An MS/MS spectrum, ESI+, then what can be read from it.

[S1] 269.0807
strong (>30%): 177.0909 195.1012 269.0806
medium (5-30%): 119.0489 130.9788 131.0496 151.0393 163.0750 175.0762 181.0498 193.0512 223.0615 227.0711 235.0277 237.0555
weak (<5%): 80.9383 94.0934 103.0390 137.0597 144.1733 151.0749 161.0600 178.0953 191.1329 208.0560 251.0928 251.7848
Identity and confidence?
Ion formula probably C16H13O4+. Retention 8.1 min.

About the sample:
The study covers: Aspergillaceae sp., Meruliaceae sp.
Acquired on: Q Exactive Plus
Preparation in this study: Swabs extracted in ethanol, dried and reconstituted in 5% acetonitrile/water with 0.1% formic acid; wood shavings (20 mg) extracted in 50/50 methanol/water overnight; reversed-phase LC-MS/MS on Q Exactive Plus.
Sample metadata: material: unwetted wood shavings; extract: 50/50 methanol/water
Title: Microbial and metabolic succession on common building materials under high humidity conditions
